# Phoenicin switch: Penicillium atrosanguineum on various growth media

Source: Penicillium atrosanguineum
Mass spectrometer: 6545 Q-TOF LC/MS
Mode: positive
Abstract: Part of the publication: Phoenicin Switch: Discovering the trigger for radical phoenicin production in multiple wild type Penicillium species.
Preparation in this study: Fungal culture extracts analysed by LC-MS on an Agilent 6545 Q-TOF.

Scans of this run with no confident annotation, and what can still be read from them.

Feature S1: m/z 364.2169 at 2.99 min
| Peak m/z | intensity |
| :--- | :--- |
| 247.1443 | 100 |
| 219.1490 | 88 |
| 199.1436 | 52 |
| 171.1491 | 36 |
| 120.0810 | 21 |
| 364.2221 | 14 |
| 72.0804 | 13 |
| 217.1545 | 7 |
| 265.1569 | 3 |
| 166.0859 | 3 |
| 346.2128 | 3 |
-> Small ions: 120.0810 C8H10N+, 72.0804 C4H10N+.

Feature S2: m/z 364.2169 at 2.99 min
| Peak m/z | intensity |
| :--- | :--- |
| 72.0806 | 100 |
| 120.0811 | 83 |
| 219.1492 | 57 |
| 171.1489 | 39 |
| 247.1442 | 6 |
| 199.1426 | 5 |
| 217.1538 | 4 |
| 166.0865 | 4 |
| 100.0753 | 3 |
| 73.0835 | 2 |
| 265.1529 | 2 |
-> Tentative composition C17H31N3NaO4+. Another ion of the same compound would help confirm this. Estimated probability 0.58.
Peak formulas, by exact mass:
72.0806 C4H10N+
120.0811 C8H10N+
171.1489 C9H19N2O+
217.1538 C10H21N2O3+
219.1492 C13H19N2O+
247.1442 C14H19N2O2+

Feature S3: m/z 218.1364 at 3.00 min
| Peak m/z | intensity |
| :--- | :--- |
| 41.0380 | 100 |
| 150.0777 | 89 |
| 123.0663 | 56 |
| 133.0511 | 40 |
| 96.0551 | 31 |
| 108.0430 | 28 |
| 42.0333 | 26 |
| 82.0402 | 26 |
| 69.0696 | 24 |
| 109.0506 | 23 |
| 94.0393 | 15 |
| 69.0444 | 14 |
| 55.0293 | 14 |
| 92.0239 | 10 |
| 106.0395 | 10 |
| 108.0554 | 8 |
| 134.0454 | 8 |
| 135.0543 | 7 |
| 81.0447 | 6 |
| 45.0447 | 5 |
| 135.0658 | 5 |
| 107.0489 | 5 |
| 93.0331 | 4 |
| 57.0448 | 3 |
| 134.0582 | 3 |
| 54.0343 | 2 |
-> Small ions: 96.0551 C4H6N3+, 94.0393 C4H4N3+, 81.0447 C4H5N2+, 69.0444 C3H5N2+, 55.0293 C2H3N2+, 42.0333 C2H4N+, 41.0380 C3H5+.

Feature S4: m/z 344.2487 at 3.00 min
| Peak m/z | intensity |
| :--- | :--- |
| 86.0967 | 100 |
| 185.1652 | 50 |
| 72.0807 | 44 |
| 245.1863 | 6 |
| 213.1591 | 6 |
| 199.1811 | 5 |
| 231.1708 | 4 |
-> Small ions: 86.0967 C5H12N+, 72.0807 C4H10N+.

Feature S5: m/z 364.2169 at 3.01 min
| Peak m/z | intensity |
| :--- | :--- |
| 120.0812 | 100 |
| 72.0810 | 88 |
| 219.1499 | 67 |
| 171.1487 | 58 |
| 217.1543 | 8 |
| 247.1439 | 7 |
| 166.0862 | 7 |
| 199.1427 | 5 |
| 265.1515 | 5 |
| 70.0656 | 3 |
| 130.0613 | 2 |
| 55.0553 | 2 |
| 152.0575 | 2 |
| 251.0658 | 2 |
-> Small ions: 120.0812 C8H10N+, 72.0810 C4H10N+.

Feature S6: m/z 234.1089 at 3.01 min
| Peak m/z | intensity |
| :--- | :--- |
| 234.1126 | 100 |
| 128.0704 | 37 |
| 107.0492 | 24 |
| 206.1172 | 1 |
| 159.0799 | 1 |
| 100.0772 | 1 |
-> Ion C13H16NO3+, likely [M+H]+ of C13H15NO3; structure open. Estimated probability 0.84.
Peak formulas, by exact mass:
107.0492 C7H7O+
128.0704 C6H10NO2+
234.1126 C13H16NO3+ (precursor)

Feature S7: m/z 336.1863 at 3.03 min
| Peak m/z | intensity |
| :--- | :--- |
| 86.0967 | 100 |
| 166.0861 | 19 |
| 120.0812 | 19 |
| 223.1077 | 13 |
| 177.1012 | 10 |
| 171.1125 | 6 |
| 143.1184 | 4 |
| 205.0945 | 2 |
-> Small ions: 120.0812 C8H10N+, 86.0967 C5H12N+.

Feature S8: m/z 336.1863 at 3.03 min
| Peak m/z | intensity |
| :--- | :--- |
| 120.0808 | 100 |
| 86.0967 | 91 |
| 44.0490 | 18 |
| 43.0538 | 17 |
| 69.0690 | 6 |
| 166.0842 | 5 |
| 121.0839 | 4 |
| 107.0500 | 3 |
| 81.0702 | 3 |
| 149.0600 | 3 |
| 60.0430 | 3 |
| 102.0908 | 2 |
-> Small ions: 120.0808 C8H10N+, 86.0967 C5H12N+, 69.0690 C5H9+, 44.0490 C2H6N+, 43.0538 C3H7+.

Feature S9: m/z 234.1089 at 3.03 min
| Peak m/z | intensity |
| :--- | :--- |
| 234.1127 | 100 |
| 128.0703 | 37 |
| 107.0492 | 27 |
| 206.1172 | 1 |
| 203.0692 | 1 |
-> Ion C13H16NO3+, likely [M+H]+ of C13H15NO3; structure open. Estimated probability 0.84.
Peak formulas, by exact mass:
107.0492 C7H7O+
128.0703 C6H10NO2+
234.1127 C13H16NO3+ (precursor)

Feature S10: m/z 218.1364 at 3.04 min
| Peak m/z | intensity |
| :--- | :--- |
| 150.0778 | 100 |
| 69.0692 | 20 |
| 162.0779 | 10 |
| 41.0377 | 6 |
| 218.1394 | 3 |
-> Small ions: 69.0692 C5H9+, 41.0377 C3H5+.

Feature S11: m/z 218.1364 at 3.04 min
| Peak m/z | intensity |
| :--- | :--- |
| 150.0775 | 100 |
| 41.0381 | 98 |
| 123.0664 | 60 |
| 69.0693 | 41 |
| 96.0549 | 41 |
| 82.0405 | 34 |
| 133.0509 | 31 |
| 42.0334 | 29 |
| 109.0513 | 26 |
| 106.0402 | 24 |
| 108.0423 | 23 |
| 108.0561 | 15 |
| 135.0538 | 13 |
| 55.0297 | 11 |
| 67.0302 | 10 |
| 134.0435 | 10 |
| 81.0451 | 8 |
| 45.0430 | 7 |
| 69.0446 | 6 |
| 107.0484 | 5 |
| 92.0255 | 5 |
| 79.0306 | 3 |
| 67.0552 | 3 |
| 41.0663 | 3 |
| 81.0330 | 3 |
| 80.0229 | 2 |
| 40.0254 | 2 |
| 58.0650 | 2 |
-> Small ions: 96.0549 C4H6N3+, 81.0451 C4H5N2+, 69.0693 C5H9+, 69.0446 C3H5N2+, 55.0297 C2H3N2+, 42.0334 C2H4N+, 41.0381 C3H5+.

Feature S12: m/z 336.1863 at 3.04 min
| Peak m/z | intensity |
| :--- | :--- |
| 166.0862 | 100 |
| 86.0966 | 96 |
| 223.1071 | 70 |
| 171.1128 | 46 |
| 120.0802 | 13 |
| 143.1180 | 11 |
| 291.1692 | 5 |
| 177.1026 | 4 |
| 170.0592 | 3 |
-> Small ions: 120.0802 C8H10N+, 86.0966 C5H12N+.

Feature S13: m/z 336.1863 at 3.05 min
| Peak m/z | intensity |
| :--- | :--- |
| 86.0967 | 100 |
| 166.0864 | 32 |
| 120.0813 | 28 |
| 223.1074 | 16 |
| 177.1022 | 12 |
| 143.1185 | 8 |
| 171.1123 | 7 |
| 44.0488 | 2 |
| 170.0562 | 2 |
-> Small ions: 143.1185 C7H15N2O+, 120.0813 C8H10N+, 86.0967 C5H12N+. Formula candidates: C12H26N5O6+ 0.26.

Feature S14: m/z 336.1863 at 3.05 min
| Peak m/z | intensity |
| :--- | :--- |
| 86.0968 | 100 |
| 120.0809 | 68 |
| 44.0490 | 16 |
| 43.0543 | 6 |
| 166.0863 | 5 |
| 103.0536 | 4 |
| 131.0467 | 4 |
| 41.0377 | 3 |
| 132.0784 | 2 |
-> Small ions: 120.0809 C8H10N+, 86.0968 C5H12N+, 44.0490 C2H6N+, 43.0543 C3H7+.

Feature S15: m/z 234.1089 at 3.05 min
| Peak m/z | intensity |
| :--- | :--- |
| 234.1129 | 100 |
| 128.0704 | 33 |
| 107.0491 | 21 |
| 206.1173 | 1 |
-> Ion C13H16NO3+, likely [M+H]+ of C13H15NO3; structure open. Estimated probability 0.84.
Peak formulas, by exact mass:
107.0491 C7H7O+
128.0704 C6H10NO2+
234.1129 C13H16NO3+ (precursor)

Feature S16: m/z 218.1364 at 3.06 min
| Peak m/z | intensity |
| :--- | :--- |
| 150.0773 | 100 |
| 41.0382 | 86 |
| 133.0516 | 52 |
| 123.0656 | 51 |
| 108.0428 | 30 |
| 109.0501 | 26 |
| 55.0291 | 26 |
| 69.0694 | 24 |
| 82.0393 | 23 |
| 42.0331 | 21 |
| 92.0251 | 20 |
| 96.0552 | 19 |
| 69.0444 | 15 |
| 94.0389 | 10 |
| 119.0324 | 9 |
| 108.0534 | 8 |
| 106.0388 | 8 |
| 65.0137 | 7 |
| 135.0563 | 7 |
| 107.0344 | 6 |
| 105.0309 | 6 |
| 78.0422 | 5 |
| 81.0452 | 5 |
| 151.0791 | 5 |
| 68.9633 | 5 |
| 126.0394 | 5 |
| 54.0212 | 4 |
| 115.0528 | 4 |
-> Small ions: 82.0393 C3H4N3+, 81.0452 C4H5N2+, 69.0694 C5H9+, 69.0444 C3H5N2+, 55.0291 C2H3N2+, 42.0331 C2H4N+, 41.0382 C3H5+.

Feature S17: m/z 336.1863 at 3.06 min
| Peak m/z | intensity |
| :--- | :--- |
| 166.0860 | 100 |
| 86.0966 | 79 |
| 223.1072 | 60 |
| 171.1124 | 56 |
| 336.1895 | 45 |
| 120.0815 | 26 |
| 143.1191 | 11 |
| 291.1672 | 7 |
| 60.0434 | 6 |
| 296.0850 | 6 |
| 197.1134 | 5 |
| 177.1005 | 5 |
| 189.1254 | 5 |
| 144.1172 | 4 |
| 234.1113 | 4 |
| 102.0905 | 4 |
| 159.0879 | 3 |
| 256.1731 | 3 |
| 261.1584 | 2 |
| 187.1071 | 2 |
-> Small ions: 120.0815 C8H10N+, 86.0966 C5H12N+, 60.0434 C2H6NO+.

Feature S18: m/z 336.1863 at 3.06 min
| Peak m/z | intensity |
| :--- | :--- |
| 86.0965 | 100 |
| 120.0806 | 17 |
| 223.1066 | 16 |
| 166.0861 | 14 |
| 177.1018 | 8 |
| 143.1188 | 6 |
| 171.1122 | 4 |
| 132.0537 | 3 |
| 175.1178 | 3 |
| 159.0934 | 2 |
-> Small ions: 120.0806 C8H10N+, 86.0965 C5H12N+.

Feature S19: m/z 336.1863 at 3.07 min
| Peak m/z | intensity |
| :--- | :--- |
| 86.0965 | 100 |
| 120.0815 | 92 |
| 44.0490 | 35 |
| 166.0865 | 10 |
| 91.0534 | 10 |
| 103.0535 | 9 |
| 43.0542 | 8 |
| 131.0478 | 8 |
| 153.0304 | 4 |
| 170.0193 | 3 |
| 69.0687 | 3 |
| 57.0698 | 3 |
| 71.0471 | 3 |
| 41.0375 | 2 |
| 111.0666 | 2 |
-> Small ions: 120.0815 C8H10N+, 103.0535 C8H7+, 91.0534 C7H7+, 86.0965 C5H12N+, 44.0490 C2H6N+, 43.0542 C3H7+.
